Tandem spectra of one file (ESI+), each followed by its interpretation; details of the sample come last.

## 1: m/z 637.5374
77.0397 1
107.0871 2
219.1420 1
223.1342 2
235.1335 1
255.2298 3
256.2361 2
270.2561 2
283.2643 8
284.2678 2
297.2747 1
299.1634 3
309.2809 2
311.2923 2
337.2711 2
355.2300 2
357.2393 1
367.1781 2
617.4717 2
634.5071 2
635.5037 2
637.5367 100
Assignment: Ion formula probably C39H73O6+. This scan alone may not settle the call. Eluted at 9.9 min.

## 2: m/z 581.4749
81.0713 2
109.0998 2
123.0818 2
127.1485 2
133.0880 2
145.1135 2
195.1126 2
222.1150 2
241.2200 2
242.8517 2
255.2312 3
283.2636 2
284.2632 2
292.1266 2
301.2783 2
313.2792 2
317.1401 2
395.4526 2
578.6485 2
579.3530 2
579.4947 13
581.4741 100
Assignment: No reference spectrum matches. No formula scored well. Fragments with one fitting formula: 127.1485 C9H19+. Eluted at 9.7 min.

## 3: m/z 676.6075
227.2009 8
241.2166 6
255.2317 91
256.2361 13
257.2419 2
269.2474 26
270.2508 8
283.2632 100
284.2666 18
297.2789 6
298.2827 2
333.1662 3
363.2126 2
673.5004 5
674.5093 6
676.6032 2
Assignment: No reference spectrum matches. Formula candidates: C39H82NO7+ (60% of fragment height). Eluted at 9.7 min.

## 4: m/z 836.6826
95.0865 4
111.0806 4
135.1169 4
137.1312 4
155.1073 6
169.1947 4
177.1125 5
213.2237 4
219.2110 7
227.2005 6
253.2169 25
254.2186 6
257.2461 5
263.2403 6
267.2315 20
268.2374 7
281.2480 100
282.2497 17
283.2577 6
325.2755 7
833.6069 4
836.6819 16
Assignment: Ion C46H94NO11+, likely [M+NH4]+ of C46H90O11; structure open. Confidence 0.83. Eluted at 9.7 min.
Assigned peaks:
  95.0865 C7H11+
  111.0806 C7H11O+
  135.1169 C10H15+
  155.1073 C9H15O2+
  169.1947 C12H25+
  219.2110 C16H27+
  227.2005 C14H27O2+
  253.2169 C16H29O2+
  257.2461 C16H33O2+
  267.2315 C17H31O2+
  281.2480 C18H33O2+
  325.2755 C20H37O3+
  836.6819 C46H94NO11+ (precursor)
Possible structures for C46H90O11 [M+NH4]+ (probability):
  0.18 CCCCCCC=CCCCCCCCC(=O)OCCOCCOCCOCCOCCOCCOCCOCCOCCOCCCCCCCCCCCC (in silico)
  0.82 not listed

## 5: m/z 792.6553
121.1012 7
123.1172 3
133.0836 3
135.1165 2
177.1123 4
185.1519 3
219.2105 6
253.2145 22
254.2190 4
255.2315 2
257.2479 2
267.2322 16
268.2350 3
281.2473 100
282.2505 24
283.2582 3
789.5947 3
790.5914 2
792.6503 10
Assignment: Ion formula probably C44H90NO10+. Confidence 0.54. Eluted at 9.7 min.
Assigned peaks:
  121.1012 C9H13+
  219.2105 C16H27+
  267.2322 C17H31O2+
  281.2473 C18H33O2+
  792.6503 C44H90NO10+ (precursor)
Possible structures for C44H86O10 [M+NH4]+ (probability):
  0.19 CCCCCCC=CCCCCCCCC(=O)OCCOCCOCCOCCOCCOCCOCCOCCOCCCCCCCCCCCC (in silico)
  0.81 not listed

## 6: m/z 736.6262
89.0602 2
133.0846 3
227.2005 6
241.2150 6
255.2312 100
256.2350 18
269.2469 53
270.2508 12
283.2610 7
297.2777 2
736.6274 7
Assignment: Ion formula probably C41H86NO9+. Confidence 0.58. Eluted at 9.9 min.
Assigned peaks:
  227.2005 C14H27O2+
  241.2150 C15H29O2+
  255.2312 C16H31O2+
  269.2469 C17H33O2+
  736.6274 C41H86NO9+ (precursor)
Possible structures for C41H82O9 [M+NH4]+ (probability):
  0.16 CCCCCCCCCCCCCOCCOCCOCCOCCOCCOCCOCCOC(=O)CCCCCCCCCCCCC (in silico)
  0.84 not listed

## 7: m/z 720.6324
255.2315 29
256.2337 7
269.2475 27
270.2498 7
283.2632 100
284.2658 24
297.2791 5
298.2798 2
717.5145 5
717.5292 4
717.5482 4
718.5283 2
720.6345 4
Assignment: [M+NH4]+ of C41H82O8; a weak lead is CCCCCCCCCCCCCCCC(=O)OCCOCCOCCOCCOCCOCCOCCCCCCCCCCCCC or something close to it. Confidence 0.66. Eluted at 9.5 min.
Assigned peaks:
  255.2315 C16H31O2+
  269.2475 C17H33O2+
  283.2632 C18H35O2+
  297.2791 C19H37O2+
  720.6345 C41H86NO8+ (precursor)

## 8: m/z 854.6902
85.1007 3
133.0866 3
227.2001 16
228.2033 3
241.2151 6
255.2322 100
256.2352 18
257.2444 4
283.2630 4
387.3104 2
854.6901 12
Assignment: Ion C46H96NO12+, likely [M+NH4]+ of C46H92O12; structure open. Likely class: Fatty Acyls. Confidence 0.88. Eluted at 9.5 min.
Assigned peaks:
  227.2001 C14H27O2+
  241.2151 C15H29O2+
  255.2322 C16H31O2+
  283.2630 C18H35O2+
  854.6901 C46H96NO12+ (precursor)
Possible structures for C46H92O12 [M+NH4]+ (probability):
  0.15 CCCCCCCCCCCCCC(=O)OCCOCCOCCOCCOCCOCCOCCOCCOCCOCCOCCCCCCCCCCCC (in silico)
  0.06 CCCCCCCCCCCCCCOCCOCCOCCOCCOCCOCCOCCOCCOCCOCCOC(=O)CCCCCCCCCCC (in silico)
  0.79 not listed

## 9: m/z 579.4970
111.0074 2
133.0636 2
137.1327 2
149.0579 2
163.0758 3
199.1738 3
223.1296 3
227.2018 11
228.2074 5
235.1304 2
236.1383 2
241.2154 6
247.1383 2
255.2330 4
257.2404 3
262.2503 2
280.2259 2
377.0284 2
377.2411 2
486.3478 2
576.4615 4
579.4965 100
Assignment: Ion formula probably C34H68NaO5+. Another ion of the same compound would help confirm this. Eluted at 9.6 min.

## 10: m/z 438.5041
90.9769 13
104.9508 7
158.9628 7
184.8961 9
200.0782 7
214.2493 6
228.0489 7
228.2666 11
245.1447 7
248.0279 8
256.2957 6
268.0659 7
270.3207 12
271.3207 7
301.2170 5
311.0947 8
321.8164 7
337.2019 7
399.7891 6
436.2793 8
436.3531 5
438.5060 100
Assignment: Ion formula probably C30H64N+. This scan alone may not settle the call. Eluted at 10.0 min.

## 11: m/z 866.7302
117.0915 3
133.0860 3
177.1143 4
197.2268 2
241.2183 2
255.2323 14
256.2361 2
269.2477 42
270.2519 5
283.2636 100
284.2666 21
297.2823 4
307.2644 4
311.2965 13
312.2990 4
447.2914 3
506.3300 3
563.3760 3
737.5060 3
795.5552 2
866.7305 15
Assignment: Ion formula probably C48H100NO11+. Confidence 0.54. Eluted at 9.6 min.
Assigned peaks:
  255.2323 C16H31O2+
  269.2477 C17H33O2+
  283.2636 C18H35O2+
  307.2644 C20H35O2+
  311.2965 C20H39O2+
  866.7305 C48H100NO11+ (precursor)
Possible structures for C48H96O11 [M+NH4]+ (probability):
  0.19 CCCCCCCCCCCCCCCC(=O)OCCOCCOCCOCCOCCOCCOCCOCCOCCOCCCCCCCCCCCCCC (in silico)
  0.81 not listed

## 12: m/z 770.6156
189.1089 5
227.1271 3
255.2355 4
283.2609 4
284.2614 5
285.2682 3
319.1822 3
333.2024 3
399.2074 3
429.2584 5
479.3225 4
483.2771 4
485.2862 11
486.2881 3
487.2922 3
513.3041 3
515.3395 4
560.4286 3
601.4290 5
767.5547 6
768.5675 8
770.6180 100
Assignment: Composition C44H84NO9+; not identified further. This scan alone may not settle the call. Eluted at 9.4 min.

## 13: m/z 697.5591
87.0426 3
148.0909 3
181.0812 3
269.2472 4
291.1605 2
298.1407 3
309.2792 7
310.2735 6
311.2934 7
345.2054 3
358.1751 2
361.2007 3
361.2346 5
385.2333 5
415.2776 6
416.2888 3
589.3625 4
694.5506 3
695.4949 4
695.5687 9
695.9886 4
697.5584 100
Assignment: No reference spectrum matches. No formula scored well. Eluted at 9.9 min.

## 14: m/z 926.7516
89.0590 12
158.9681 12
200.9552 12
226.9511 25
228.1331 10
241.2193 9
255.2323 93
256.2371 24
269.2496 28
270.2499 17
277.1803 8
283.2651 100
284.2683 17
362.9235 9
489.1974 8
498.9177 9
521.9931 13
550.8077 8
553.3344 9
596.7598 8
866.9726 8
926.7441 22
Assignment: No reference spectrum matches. No formula scored well. Fragments with one fitting formula: 89.0590 C4H9O2+. Eluted at 10.0 min.

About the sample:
Source: Homo sapiens
Acquired on: maXis
Method: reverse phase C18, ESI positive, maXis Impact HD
Extract: methanol 100%
Time: clinic visit
Clinical group: transplant recipients, chronic illness
Side: Left
Material: face skin swab
Treatment: immunosuppressant therapy after organ transplant
Project: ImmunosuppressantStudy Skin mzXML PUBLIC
